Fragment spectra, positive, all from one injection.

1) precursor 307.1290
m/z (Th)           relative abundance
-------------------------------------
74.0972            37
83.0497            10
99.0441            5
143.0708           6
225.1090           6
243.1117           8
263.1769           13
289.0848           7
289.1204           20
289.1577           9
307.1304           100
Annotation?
Likely formula C15H18N2O5 ([M+H]+, ion C15H19N2O5+). This scan alone may not settle the call. Estimated probability 0.74. tR 64 s.
Fragment ions: 307.1304 = precursor | 243.1117 = C11H17NO5+• | 143.0708 = C7H11O3+ loss of C8H8N2O2 | 99.0441 = C5H7O2+ | 83.0497 = C5H7O+ | 74.0972 = C4H12N+

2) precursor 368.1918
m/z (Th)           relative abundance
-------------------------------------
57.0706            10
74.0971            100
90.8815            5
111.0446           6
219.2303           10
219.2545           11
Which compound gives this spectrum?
Low-mass fragments fit 111.0446 C6H7O2+, 74.0971 C4H12N+. Candidate ion formulas, none certain: C15H30NO9+ 0.31. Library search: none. tR 66 s.

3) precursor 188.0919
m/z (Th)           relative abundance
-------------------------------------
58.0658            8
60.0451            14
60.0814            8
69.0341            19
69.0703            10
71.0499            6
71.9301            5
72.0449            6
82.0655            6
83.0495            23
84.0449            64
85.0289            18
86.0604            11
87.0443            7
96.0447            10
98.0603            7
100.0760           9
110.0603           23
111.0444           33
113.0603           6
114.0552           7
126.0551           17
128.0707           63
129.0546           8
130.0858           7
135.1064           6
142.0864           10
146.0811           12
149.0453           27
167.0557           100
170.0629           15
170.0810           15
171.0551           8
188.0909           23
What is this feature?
The ion is C8H14NO4+. Class: Organooxygen compounds. Estimated probability 1.00. tR 94 s.
Fragment ions: 188.0909 = precursor | 170.0810 = C8H12NO3+ loss of H2O | 146.0811 = C6H12NO3+ loss of C2H2O | 142.0864 = C7H12NO2+ loss of CH2O2 | 130.0858 = C6H12NO2+ loss of C2H2O2 | 129.0546 = C6H9O3+ loss of C2H5NO | 128.0707 = C6H10NO2+ loss of C2H4O2 | 126.0551 = C6H8NO2+ loss of C2H6O2 | 114.0552 = C5H8NO2+ loss of C3H6O2 | 113.0603 = C6H9O2+ loss of C2H5NO2 | 111.0444 = C6H7O2+ loss of C2H7NO2 | 110.0603 = C6H8NO+ loss of C2H6O3 | 100.0760 = C5H10NO+ loss of C3H4O3 | 98.0603 = C5H8NO+ loss of C3H6O3 | 96.0447 = C5H6NO+ loss of C3H8O3 | 87.0443 = C4H7O2+ loss of C4H7NO2 | 86.0604 = C4H8NO+ loss of C4H6O3 | 85.0289 = C4H5O2+ loss of C4H9NO2 | 84.0449 = C4H6NO+ loss of C4H8O3 | 83.0495 = C5H7O+ loss of C3H7NO3 | 82.0655 = C5H8N+ loss of C3H6O4 | 72.0449 = C3H6NO+ loss of C5H8O3 | 71.0499 = C4H7O+ loss of C4H7NO3 | 69.0703 = C5H9+ loss of C3H5NO4 | 69.0341 = C4H5O+ loss of C4H9NO3 | 60.0814 = C3H10N+ loss of C5H4O4 | 60.0451 = C2H6NO+ loss of C6H8O3 | 58.0658 = C3H8N+ loss of C5H6O4
Candidates for C8H15NO5 [M+H-H2O]+, with the chance of each: 30% 2-(Acetylamino)-2,6-Dideoxy-Alpha-Galactopyranose, CC(=O)NC1C(O)OC(C)C(O)C1O | 17% 3-acetamido-3,6-dideoxy-glucose, CC(=O)NC1C(O)C(C)OC(O)C1O | 53% something else

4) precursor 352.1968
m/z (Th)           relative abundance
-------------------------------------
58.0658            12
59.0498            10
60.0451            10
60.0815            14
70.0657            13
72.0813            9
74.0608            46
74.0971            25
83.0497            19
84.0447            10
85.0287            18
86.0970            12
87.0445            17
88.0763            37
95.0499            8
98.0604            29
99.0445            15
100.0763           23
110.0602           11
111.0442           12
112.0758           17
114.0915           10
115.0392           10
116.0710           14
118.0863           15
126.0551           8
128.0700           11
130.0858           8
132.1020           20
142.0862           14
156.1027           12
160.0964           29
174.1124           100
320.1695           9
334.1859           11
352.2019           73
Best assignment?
Losses from the precursor: H2O to 334.1859. Low-mass fragments fit 156.1027 C8H14NO2+, 132.1020 C6H14NO2+, 126.0551 C6H8NO2+, 118.0863 C5H12NO2+, 116.0710 C5H10NO2+, 115.0392 C5H7O3+, 114.0915 C6H12NO+, 112.0758 C6H10NO+, 111.0442 C6H7O2+, 110.0602 C6H8NO+, 100.0763 C5H10NO+, 99.0445 C5H7O2+, 98.0604 C5H8NO+, 88.0763 C4H10NO+, 87.0445 C4H7O2+, 86.0970 C5H12N+, 85.0287 C4H5O2+, 84.0447 C4H6NO+, 83.0497 C5H7O+, 74.0971 C4H12N+, 72.0813 C4H10N+, 70.0657 C4H8N+. Possible markers: 85.0287 (the acylcarnitine marker). Formula: undetermined. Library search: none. tR 49 s.

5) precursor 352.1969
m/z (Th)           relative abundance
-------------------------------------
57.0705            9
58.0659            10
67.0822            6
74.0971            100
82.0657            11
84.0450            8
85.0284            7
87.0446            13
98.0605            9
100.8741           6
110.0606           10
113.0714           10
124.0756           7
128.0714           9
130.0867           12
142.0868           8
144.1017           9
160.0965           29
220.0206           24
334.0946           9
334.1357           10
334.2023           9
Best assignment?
Likely formula C15H29NO8 ([M+H]+, ion C15H30NO8+). This scan alone may not settle the call. Estimated probability 0.91. tR 89 s.
Fragment ions: 160.0965 = C7H14NO3+ loss of C8H16O5 | 144.1017 = C7H14NO2+ | 142.0868 = C7H12NO2+ | 130.0867 = C6H12NO2+ | 128.0714 = C6H10NO2+ | 124.0756 = C7H10NO+ | 110.0606 = C6H8NO+ | 98.0605 = C5H8NO+ | 87.0446 = C4H7O2+ | 85.0284 = C4H5O2+ | 84.0450 = C4H6NO+ | 82.0657 = C5H8N+ | 74.0971 = C4H12N+ | 58.0659 = C3H8N+ | 57.0705 = C4H9+

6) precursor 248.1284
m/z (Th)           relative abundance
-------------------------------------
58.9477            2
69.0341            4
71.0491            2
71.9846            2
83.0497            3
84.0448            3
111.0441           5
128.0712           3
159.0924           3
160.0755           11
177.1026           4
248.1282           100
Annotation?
Best ion formula, uncertain: C14H18NO3+. Estimated probability 0.73. tR 61 s.
Fragment ions: 248.1282 = precursor | 160.0755 = C10H10NO+ loss of C4H8O2 | 128.0712 = C6H10NO2+ loss of C8H8O | 111.0441 = C6H7O2+ loss of C8H11NO | 84.0448 = C4H6NO+ loss of C10H12O2 | 83.0497 = C5H7O+ loss of C9H11NO2 | 71.0491 = C4H7O+ loss of C10H11NO2 | 69.0341 = C4H5O+ loss of C10H13NO2

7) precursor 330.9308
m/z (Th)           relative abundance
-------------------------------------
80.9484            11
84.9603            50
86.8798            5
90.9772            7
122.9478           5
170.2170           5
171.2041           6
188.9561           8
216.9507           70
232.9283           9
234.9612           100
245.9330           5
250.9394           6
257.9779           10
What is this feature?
Reads as inorganic or metal-containing ion. Estimated probability 0.80. tR 33 s.

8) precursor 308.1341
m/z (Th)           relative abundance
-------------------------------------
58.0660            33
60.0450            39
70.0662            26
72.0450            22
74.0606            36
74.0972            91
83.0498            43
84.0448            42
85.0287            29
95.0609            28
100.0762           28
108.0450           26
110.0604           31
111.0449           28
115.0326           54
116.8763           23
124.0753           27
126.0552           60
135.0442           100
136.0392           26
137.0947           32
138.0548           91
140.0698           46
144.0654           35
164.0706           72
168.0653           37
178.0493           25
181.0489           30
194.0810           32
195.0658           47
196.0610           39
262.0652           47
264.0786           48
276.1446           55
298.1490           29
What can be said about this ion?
Best ion formula, uncertain: C12H22NO8+. Estimated probability 0.84. tR 52 s.
Fragment ions: 196.0610 = C9H10NO4+ loss of C3H12O4 | 195.0658 = C10H11O4+ loss of C2H11NO4 | 194.0810 = C10H12NO3+ loss of C2H10O5 | 168.0653 = C8H10NO3+ loss of C4H12O5 | 164.0706 = C9H10NO2+ loss of C3H12O6 | 144.0654 = C6H10NO3+ loss of C6H12O5 | 138.0548 = C7H8NO2+ loss of C5H14O6 | 136.0392 = C7H6NO2+ loss of C5H16O6 | 135.0442 = C8H7O2+ loss of C4H15NO6 | 126.0552 = C6H8NO2+ loss of C6H14O6 | 124.0753 = C7H10NO+ loss of C5H12O7 | 111.0449 = C6H7O2+ loss of C6H15NO6 | 110.0604 = C6H8NO+ loss of C6H14O7 | 108.0450 = C6H6NO+ | 100.0762 = C5H10NO+ | 85.0287 = C4H5O2+ | 84.0448 = C4H6NO+ | 83.0498 = C5H7O+ | 74.0972 = C4H12N+ | 74.0606 = C3H8NO+ | 72.0450 = C3H6NO+ | 70.0662 = C4H8N+ | 60.0450 = C2H6NO+ | 58.0660 = C3H8N+
Candidates for C12H21NO8 [M+H]+, with the chance of each: 10% CCC(=O)NC1C(O)OC(CO)C(O)C1OC(C)C(=O)O | 5% COC1OC(CO)C(O)C(OC(C)C(=O)O)C1NC(C)=O | 85% something else

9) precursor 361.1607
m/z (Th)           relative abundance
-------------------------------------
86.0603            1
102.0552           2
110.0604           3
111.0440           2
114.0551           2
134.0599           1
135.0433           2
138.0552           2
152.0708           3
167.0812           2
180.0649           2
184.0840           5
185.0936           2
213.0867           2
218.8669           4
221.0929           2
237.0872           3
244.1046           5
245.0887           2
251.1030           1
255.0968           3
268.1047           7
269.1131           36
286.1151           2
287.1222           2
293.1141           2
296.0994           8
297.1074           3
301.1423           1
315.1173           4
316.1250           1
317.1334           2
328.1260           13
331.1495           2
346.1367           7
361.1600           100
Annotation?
Likely formula C15H24N2O8 ([M+H]+, ion C15H25N2O8+). tR 49 s.

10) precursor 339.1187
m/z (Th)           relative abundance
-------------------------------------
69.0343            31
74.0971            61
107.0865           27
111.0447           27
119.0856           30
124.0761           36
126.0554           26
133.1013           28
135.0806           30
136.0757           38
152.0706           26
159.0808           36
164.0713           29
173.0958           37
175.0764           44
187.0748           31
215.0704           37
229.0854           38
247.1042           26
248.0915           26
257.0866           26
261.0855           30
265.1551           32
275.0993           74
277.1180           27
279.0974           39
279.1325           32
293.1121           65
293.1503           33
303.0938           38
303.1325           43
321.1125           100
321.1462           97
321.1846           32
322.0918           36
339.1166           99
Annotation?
Losses from the precursor: C2H4O2 to 279.0974. Low-mass fragments fit 152.0706 C8H10NO2+, 136.0757 C8H10NO+, 135.0806 C9H11O+, 133.1013 C10H13+, 126.0554 C6H8NO2+, 124.0761 C7H10NO+, 119.0856 C9H11+, 111.0447 C6H7O2+, 74.0971 C4H12N+. Possible markers: 136.0757 (tyrosine immonium). Formula: undetermined. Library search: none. tR 104 s.

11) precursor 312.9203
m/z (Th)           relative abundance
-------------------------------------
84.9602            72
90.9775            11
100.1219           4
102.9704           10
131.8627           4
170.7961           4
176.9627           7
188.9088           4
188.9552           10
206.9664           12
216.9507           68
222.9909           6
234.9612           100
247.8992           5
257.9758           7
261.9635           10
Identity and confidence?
Reads as inorganic or metal-containing ion. Estimated probability 0.80. tR 33 s.

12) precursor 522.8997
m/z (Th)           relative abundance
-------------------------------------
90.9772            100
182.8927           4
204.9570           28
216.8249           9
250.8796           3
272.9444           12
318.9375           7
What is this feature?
Reads as inorganic or metal-containing ion. Estimated probability 0.80. tR 35 s.

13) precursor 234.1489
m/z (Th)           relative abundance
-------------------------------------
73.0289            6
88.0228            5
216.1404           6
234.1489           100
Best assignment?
The ion is C14H20NO2+. tR 42 s.

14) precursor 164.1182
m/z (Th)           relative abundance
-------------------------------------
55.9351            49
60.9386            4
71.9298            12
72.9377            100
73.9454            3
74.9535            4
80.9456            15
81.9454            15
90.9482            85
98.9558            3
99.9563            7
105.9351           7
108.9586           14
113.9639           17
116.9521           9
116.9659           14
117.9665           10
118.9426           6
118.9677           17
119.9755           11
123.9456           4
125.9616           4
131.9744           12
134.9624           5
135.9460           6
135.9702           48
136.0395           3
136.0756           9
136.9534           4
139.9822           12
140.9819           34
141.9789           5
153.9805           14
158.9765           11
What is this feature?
Reads as inorganic or metal-containing ion. Estimated probability 0.80. tR 18 s.

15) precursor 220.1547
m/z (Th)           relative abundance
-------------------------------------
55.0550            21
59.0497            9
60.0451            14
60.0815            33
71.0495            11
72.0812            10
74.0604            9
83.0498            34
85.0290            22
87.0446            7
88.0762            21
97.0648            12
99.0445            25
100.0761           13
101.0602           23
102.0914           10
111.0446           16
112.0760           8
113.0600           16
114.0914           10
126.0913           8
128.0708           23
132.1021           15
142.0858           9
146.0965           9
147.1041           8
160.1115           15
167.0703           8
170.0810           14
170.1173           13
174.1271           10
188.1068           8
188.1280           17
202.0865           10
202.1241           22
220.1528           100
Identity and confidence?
Best ion formula, uncertain: C10H22NO4+. Estimated probability 0.84. tR 39 s.
Fragment ions: 220.1528 = precursor | 188.1280 = C9H18NO3+ loss of CH4O | 170.1173 = C9H16NO2+ loss of CH6O2 | 147.1041 = C10H13N+• | 142.0858 = C7H12NO2+ loss of C3H10O2 | 132.1021 = C6H14NO2+ loss of C4H8O2 | 126.0913 = C7H12NO+ loss of C3H10O3 | 114.0914 = C6H12NO+ loss of C4H10O3 | 113.0600 = C6H9O2+ loss of C4H13NO2 | 112.0760 = C6H10NO+ loss of C4H12O3 | 111.0446 = C6H7O2+ loss of C4H15NO2 | 102.0914 = C5H12NO+ loss of C5H10O3 | 101.0602 = C5H9O2+ loss of C5H13NO2 | 100.0761 = C5H10NO+ loss of C5H12O3 | 99.0445 = C5H7O2+ loss of C5H15NO2 | 97.0648 = C6H9O+ loss of C4H13NO3 | 88.0762 = C4H10NO+ loss of C6H12O3 | 87.0446 = C4H7O2+ loss of C6H15NO2 | 85.0290 = C4H5O2+ loss of C6H17NO2 | 83.0498 = C5H7O+ loss of C5H15NO3 | 74.0604 = C3H8NO+ loss of C7H14O3 | 72.0812 = C4H10N+ loss of C6H12O4 | 71.0495 = C4H7O+ loss of C6H15NO3 | 60.0815 = C3H10N+ loss of C7H12O4 | 60.0451 = C2H6NO+ loss of C8H16O3 | 59.0497 = C3H7O+ loss of C7H15NO3 | 55.0550 = C4H7+ loss of C6H15NO4

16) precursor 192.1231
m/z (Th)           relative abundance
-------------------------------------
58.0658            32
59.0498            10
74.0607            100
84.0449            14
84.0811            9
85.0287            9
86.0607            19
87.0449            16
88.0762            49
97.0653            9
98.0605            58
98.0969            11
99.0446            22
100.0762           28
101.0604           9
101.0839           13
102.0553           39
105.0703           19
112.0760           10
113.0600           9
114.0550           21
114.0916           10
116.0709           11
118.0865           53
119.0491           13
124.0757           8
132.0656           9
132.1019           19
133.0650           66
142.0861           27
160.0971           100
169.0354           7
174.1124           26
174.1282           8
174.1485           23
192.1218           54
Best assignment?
Likely formula C8H17NO4 ([M+H]+, ion C8H18NO4+). Estimated probability 0.87. tR 38 s.
Fragment ions: 192.1218 = precursor | 174.1124 = C8H16NO3+ loss of H2O | 160.0971 = C7H14NO3+ loss of CH4O | 142.0861 = C7H12NO2+ loss of CH6O2 | 132.1019 = C6H14NO2+ loss of C2H4O2 | 132.0656 = C5H10NO3+ loss of C3H8O | 124.0757 = C7H10NO+ loss of CH8O3 | 118.0865 = C5H12NO2+ loss of C3H6O2 | 116.0709 = C5H10NO2+ loss of C3H8O2 | 114.0916 = C6H12NO+ loss of C2H6O3 | 114.0550 = C5H8NO2+ loss of C3H10O2 | 113.0600 = C6H9O2+ loss of C2H9NO2 | 112.0760 = C6H10NO+ loss of C2H8O3 | 102.0553 = C4H8NO2+ loss of C4H10O2 | 101.0604 = C5H9O2+ loss of C3H9NO2 | 100.0762 = C5H10NO+ loss of C3H8O3 | 99.0446 = C5H7O2+ loss of C3H11NO2 | 98.0969 = C6H12N+ loss of C2H6O4 | 98.0605 = C5H8NO+ loss of C3H10O3 | 97.0653 = C6H9O+ loss of C2H9NO3 | 88.0762 = C4H10NO+ loss of C4H8O3 | 87.0449 = C4H7O2+ loss of C4H11NO2 | 86.0607 = C4H8NO+ loss of C4H10O3 | 85.0287 = C4H5O2+ loss of C4H13NO2 | 84.0811 = C5H10N+ loss of C3H8O4 | 84.0449 = C4H6NO+ loss of C4H12O3 | 74.0607 = C3H8NO+ loss of C5H10O3 | 59.0498 = C3H7O+ loss of C5H11NO3 | 58.0658 = C3H8N+ loss of C5H10O4

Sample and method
Source given for the study: environmental samples
Mass spectrometer: Q Exactive HF
Preparation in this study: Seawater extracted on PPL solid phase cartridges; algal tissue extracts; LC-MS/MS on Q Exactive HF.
Water position: Mid_water
Setting: kelp forest site 1
Extract: PPL solid phase extraction
Material: seawater dissolved organic matter
Data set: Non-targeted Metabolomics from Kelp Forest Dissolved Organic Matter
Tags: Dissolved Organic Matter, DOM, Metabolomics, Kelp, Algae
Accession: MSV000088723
